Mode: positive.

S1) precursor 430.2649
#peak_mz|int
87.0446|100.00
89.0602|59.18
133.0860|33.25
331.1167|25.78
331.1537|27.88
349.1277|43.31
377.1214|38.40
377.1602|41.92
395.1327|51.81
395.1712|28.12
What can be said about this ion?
Likely formula C18H36O10 ([M+NH4]+, ion C18H40NO10+). Some main peaks are unassigned, so the spectrum may be mixed. Observed at 275 s.

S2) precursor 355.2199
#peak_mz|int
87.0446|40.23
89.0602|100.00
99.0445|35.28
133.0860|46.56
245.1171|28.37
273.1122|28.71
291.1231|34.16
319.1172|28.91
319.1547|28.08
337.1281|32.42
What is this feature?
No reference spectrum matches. Formula: undetermined. By mass alone: 133.0860 C6H13O3+, 99.0445 C5H7O2+, 89.0602 C4H9O2+, 87.0446 C4H7O2+. Often a marker: 133.0860 (polyethylene glycol unit), 89.0602 (polyethylene glycol unit); isomers are possible. Observed at 284 s.

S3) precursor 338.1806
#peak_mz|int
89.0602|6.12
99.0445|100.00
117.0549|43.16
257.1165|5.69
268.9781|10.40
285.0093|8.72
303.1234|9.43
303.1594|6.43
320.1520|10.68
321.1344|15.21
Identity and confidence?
Ion formula probably C14H28NO8+. Observed at 286 s.
Peak formulas, by exact mass: 117.0549 C5H9O3+ | 99.0445 C5H7O2+ | 89.0602 C4H9O2+

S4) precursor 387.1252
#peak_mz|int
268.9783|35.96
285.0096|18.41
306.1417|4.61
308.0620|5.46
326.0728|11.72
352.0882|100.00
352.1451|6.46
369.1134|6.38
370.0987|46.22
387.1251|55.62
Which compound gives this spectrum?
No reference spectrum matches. Formula candidates: C13H27N2O7S2+ 0.13. Precursor loses NH3 to 370.0987, H2O + NH3 to 352.0882. Observed at 295 s.

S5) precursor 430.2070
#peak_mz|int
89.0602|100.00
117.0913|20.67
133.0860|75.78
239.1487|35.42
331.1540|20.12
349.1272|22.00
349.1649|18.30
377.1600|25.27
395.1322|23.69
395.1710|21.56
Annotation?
Likely formula C20H28O9 ([M+NH4]+, ion C20H32NO9+). Observed at 296 s.
Peak formulas, by exact mass: 395.1710 C20H27O8+ (H2O + NH3 lost) | 377.1600 C20H25O7+ (2 H2O + NH3 lost) | 349.1649 C19H25O6+ (CH7NO3 lost) | 331.1540 C19H23O5+ (CH9NO4 lost) | 239.1487 C10H23O6+ | 133.0860 C6H13O3+ | 117.0913 C6H13O2+ | 89.0602 C4H9O2+

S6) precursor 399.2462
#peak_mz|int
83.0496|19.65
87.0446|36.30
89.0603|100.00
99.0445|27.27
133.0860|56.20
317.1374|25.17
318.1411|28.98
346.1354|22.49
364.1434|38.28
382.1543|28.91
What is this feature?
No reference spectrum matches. Formula: undetermined. By mass alone: 133.0860 C6H13O3+, 99.0445 C5H7O2+, 89.0603 C4H9O2+, 87.0446 C4H7O2+, 83.0496 C5H7O+. Often a marker: 133.0860 (polyethylene glycol unit), 89.0603 (polyethylene glycol unit); isomers are possible. Observed at 299 s.

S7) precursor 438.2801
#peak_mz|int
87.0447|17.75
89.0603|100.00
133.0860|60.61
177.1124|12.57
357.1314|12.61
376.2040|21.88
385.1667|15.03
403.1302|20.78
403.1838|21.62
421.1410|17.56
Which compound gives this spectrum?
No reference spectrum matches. Formula: undetermined. By mass alone: 133.0860 C6H13O3+, 89.0603 C4H9O2+. Often a marker: 133.0860 (polyethylene glycol unit), 89.0603 (polyethylene glycol unit); isomers are possible. Observed at 301 s.

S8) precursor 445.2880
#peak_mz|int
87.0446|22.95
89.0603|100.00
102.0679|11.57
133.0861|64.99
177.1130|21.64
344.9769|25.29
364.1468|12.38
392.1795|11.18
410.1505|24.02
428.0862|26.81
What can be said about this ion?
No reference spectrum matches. Formula: undetermined. By mass alone: 133.0861 C6H13O3+, 89.0603 C4H9O2+, 87.0446 C4H7O2+. Often a marker: 133.0861 (polyethylene glycol unit), 89.0603 (polyethylene glycol unit); isomers are possible. Observed at 302 s.

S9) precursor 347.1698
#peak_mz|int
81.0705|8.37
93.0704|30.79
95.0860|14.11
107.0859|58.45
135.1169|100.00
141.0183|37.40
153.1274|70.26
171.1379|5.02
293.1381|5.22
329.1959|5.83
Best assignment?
Likely formula C16H26O8 ([M+H]+, ion C16H27O8+). Observed at 311 s.
Peak formulas, by exact mass: 293.1381 C16H21O5+ (3 H2O lost) | 171.1379 C10H19O2+ | 153.1274 C10H17O+ | 141.0183 C6H5O4+ | 135.1169 C10H15+ | 107.0859 C8H11+ | 95.0860 C7H11+ | 93.0704 C7H9+ | 81.0705 C6H9+

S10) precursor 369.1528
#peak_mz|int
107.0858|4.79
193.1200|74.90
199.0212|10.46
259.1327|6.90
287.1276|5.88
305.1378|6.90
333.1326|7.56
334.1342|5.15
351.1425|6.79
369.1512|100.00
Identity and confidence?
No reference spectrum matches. Formula: undetermined. Precursor loses 2 H2O to 333.1326. By mass alone: 107.0858 C8H11+. Observed at 312 s.

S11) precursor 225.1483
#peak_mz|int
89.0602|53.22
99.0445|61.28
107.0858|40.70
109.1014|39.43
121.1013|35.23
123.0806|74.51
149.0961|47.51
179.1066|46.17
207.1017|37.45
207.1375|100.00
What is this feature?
Likely formula C13H20O3 ([M+H]+, ion C13H21O3+). Observed at 316 s.
Peak formulas, by exact mass: 207.1375 C13H19O2+ (H2O lost) | 179.1066 C11H15O2+ (C2H6O lost) | 149.0961 C10H13O+ (C3H8O2 lost) | 123.0806 C8H11O+ | 121.1013 C9H13+ | 109.1014 C8H13+ | 107.0858 C8H11+ | 99.0445 C5H7O2+

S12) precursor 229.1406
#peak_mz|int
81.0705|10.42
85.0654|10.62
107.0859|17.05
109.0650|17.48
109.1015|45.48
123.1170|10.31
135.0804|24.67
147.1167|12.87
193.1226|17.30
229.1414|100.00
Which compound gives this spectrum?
[M+Na]+ of C10H22O4; a weak lead is Triethylene glycol monobutyl ether, CCCCOCCOCCOCCO or something close to it. Class: Organooxygen compounds. This ion alone may not settle the call. Observed at 318 s.
Peak formulas, by exact mass: 229.1414 precursor | 123.1170 C9H15+ | 109.1015 C8H13+ | 109.0650 C7H9O+ | 107.0859 C8H11+ | 85.0654 C5H9O+ | 81.0705 C6H9+

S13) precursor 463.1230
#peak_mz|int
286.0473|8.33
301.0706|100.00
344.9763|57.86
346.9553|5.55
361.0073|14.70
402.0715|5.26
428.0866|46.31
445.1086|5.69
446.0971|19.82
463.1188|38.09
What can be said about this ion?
Composition C22H23O11+; not identified further. Observed at 321 s.

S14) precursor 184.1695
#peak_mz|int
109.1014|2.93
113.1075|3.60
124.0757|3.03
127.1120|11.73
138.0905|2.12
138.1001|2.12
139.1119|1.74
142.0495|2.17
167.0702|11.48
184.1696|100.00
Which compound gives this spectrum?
Likely formula C11H21NO ([M+H]+, ion C11H22NO+). Observed at 330 s.

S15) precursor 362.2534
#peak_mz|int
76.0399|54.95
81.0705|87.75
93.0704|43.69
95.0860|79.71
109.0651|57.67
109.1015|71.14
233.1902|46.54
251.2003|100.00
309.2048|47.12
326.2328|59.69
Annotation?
Likely formula C18H35NO6 ([M+H]+, ion C18H36NO6+). Observed at 336 s.
Candidates for C18H35NO6 [M+H]+, with the chance of each: O=C(O)CNC(=O)CCCCCCCC(O)C(O)CCCCCCO (in silico), p=0.13 | none of these, p=0.87
Peak formulas, by exact mass: 326.2328 C18H32NO4+ (2 H2O lost) | 251.2003 C16H27O2+ | 233.1902 C16H25O+ | 109.1015 C8H13+ | 109.0651 C7H9O+ | 95.0860 C7H11+ | 93.0704 C7H9+ | 81.0705 C6H9+ | 76.0399 C2H6NO2+

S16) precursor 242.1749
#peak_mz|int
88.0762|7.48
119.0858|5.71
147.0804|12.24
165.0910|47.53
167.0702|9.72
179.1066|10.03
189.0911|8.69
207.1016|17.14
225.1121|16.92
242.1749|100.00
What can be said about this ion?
Likely formula C13H20O3 ([M+NH4]+, ion C13H24NO3+). Observed at 337 s.
Peak formulas, by exact mass: 242.1749 precursor | 179.1066 C11H15O2+ (C2H9NO lost) | 165.0910 C10H13O2+ (C3H11NO lost) | 147.0804 C10H11O+ (C3H13NO2 lost) | 119.0858 C9H11+

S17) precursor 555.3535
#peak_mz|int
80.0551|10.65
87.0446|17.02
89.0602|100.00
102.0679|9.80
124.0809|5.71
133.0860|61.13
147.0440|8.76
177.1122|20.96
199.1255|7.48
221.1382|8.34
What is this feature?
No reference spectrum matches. Formula candidates: C30H51O9+ 0.16. By mass alone: 133.0860 C6H13O3+, 89.0602 C4H9O2+, 87.0446 C4H7O2+. Often a marker: 133.0860 (polyethylene glycol unit), 89.0602 (polyethylene glycol unit); isomers are possible. Observed at 345 s.

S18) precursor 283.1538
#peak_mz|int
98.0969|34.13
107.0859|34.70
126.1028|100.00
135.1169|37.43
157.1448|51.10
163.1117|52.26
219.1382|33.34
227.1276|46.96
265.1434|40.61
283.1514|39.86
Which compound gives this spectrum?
Likely formula C15H22O5 ([M+H]+, ion C15H23O5+). Observed at 364 s.
Candidates for C15H22O5 [M+H]+, with the chance of each: artemisinin, CC1CCC2C(C)C(=O)OC3OC4(C)CCC1C32OO4, p=0.31 | (3-acetyloxy-5-hydroxy-7-methyl-1-adamantyl) acetate, CC(=O)OC12CC3(C)CC(O)(C1)CC(OC(C)=O)(C3)C2, p=0.08 | ethyl 8-(3-hydroxy-5-oxocyclopenten-1-yl)-2-oxooctanoate, CCOC(=O)C(=O)CCCCCCC1=CC(O)CC1=O, p=0.04 | O=C(CCC1CO1)C1CCCCC1C(=O)OCC1CO1, p=0.04 | none of these, p=0.53
Peak formulas, by exact mass: 283.1514 precursor | 265.1434 C15H21O4+ (H2O lost) | 227.1276 C12H19O4+ (C3H4O lost) | 219.1382 C14H19O2+ (CH2O2 + H2O lost) | 163.1117 C11H15O+ | 135.1169 C10H15+ | 107.0859 C8H11+

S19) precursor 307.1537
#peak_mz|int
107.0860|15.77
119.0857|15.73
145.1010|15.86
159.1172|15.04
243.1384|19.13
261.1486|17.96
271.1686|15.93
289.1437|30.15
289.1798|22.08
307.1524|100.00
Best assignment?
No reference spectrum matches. Formula: undetermined. Precursor loses H2O to 289.1437, CH2O2 to 261.1486, CH2O2 + H2O to 243.1384, C6H10O5 to 145.1010. By mass alone: 159.1172 C12H15+, 145.1010 C11H13+, 119.0857 C9H11+, 107.0860 C8H11+. Observed at 366 s.

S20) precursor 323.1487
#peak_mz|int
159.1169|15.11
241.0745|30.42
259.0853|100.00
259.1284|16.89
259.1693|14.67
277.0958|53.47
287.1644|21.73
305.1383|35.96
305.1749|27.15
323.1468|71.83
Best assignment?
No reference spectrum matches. Formula: undetermined. Precursor loses H2O to 305.1383. By mass alone: 159.1169 C12H15+. Observed at 371 s.

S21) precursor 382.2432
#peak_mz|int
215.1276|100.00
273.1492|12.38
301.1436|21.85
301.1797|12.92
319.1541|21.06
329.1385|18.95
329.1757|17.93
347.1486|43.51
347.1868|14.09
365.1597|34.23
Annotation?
Likely formula C17H32O8 ([M+NH4]+, ion C17H36NO8+). Some main peaks are unassigned, so the spectrum may be mixed. Observed at 373 s.

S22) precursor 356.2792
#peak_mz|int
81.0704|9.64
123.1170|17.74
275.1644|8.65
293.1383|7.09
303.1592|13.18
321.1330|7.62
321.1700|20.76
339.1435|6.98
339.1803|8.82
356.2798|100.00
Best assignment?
Likely formula C20H37NO4 ([M+H]+, ion C20H38NO4+). Observed at 378 s.

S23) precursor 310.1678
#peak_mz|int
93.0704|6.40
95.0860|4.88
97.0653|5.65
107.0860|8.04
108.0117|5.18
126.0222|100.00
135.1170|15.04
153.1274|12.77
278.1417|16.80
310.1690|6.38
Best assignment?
Ion formula probably C13H28NO5S+. Class: Fatty Acyls. Observed at 406 s.
Peak formulas, by exact mass: 310.1690 precursor | 278.1417 C12H24NO4S+ (CH4O lost) | 153.1274 C10H17O+ | 135.1170 C10H15+ | 126.0222 C2H8NO3S+ | 108.0117 C2H6NO2S+ | 107.0860 C8H11+ | 97.0653 C6H9O+ | 95.0860 C7H11+ | 93.0704 C7H9+

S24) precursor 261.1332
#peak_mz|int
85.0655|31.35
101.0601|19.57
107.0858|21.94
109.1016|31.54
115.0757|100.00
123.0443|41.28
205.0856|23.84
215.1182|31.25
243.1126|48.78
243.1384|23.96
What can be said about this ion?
Ion formula probably C12H21O6+. Observed at 409 s.
Candidates for C12H20O6 [M+H]+, with the chance of each: 1-[2,3-bis(2-oxopropoxy)propoxy]propan-2-one, CC(=O)COCC(COCC(C)=O)OCC(C)=O, p=0.10 | none of these, p=0.90
Peak formulas, by exact mass: 123.0443 C7H7O2+ | 115.0757 C6H11O2+ | 109.1016 C8H13+ | 107.0858 C8H11+ | 101.0601 C5H9O2+ | 85.0655 C5H9O+

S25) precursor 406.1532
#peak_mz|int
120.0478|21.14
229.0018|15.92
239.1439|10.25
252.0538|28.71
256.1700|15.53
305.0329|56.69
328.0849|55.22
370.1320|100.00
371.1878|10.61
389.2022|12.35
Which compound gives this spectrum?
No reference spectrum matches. Formula: undetermined. Precursor loses 2 H2O to 370.1320. Observed at 410 s.

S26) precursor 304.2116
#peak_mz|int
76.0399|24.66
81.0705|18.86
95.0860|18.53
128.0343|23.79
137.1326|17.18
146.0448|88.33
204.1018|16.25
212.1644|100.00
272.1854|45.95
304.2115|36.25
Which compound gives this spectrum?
Ion formula probably C15H30NO5+. Observed at 411 s.
Peak formulas, by exact mass: 304.2115 precursor | 272.1854 C14H26NO4+ (CH4O lost) | 212.1644 C12H22NO2+ (C3H8O3 lost) | 146.0448 C5H8NO4+ | 137.1326 C10H17+ | 128.0343 C5H6NO3+ | 95.0860 C7H11+ | 81.0705 C6H9+ | 76.0399 C2H6NO2+

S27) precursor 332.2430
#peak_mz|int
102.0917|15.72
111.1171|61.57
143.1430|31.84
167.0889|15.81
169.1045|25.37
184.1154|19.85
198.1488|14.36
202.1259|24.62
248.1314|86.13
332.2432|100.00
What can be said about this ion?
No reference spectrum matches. Formula: undetermined. By mass alone: 143.1430 C9H19O+, 111.1171 C8H15+, 102.0917 C5H12NO+. Observed at 412 s.

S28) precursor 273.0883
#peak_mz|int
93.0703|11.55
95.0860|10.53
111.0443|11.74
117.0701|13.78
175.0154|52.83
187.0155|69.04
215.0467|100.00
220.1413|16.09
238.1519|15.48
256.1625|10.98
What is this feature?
Ion formula probably C12H18O5P+. Observed at 417 s.
Peak formulas, by exact mass: 215.0467 C9H12O4P+ (C3H6O lost) | 187.0155 C7H8O4P+ (C5H10O lost) | 175.0154 C6H8O4P+ (C6H10O lost) | 117.0701 C9H9+ | 111.0443 C6H7O2+ | 95.0860 C7H11+ | 93.0703 C7H9+

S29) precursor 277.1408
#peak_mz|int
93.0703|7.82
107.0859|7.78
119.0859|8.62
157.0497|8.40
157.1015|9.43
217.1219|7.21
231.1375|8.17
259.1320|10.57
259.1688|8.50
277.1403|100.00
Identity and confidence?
Ion formula probably C14H22NaO4+. Observed at 419 s.
Peak formulas, by exact mass: 277.1403 precursor | 217.1219 C14H17O2+ (H5NaO2 lost) | 157.1015 C12H13+ | 157.0497 C7H9O4+ | 119.0859 C9H11+ | 107.0859 C8H11+ | 93.0703 C7H9+

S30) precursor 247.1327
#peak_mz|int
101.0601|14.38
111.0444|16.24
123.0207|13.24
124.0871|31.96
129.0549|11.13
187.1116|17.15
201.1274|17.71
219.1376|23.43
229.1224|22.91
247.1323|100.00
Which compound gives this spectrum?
Composition C15H19O3+; not identified further. Observed at 419 s.
Peak formulas, by exact mass: 247.1323 precursor | 229.1224 C15H17O2+ (H2O lost) | 219.1376 C14H19O2+ (CO lost) | 201.1274 C14H17O+ (CH2O2 lost) | 187.1116 C13H15O+ (C2H4O2 lost) | 129.0549 C6H9O3+ | 111.0444 C6H7O2+ | 101.0601 C5H9O2+

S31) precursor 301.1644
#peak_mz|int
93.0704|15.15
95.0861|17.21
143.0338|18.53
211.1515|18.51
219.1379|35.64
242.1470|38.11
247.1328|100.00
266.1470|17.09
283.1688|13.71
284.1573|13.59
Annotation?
Likely formula C15H24O6 ([M+H]+, ion C15H25O6+). Observed at 420 s.
Peak formulas, by exact mass: 247.1328 C15H19O3+ (3 H2O lost) | 219.1379 C14H19O2+ (CH6O4 lost) | 143.0338 C6H7O4+ | 95.0861 C7H11+ | 93.0704 C7H9+

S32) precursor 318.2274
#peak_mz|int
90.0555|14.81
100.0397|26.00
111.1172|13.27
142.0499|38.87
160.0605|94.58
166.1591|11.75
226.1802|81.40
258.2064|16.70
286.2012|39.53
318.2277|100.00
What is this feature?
Ion formula probably C16H32NO5+. Observed at 423 s.
Peak formulas, by exact mass: 318.2277 precursor | 286.2012 C15H28NO4+ (CH4O lost) | 258.2064 C14H28NO3+ (C2H4O2 lost) | 226.1802 C13H24NO2+ (C3H8O3 lost) | 166.1591 C11H20N+ | 160.0605 C6H10NO4+ | 142.0499 C6H8NO3+ | 111.1172 C8H15+ | 100.0397 C4H6NO2+ | 90.0555 C3H8NO2+

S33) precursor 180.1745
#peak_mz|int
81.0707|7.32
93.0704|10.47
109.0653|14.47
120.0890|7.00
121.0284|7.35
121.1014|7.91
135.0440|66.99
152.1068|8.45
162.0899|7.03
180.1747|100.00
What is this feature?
Composition C12H22N+; not identified further. Possibly formed in the source. Observed at 444 s.

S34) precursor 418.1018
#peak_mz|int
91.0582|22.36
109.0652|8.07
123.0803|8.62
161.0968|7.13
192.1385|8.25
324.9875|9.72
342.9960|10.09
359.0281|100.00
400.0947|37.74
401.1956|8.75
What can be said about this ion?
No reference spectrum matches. Formula: undetermined. Precursor loses C3H9N to 359.0281. By mass alone: 123.0803 C8H11O+, 109.0652 C7H9O+. Observed at 465 s.

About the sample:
Source given for the study: environmental samples
Mass spectrometer: Q Exactive
Setting: nearshore
Depth (m): 12
Method: C18 reverse phase, Q Exactive
Extract: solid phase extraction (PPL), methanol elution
Material: seawater dissolved organic matter
Title: DOM samples from Aruba 2019
Tags: dissolved organic matter
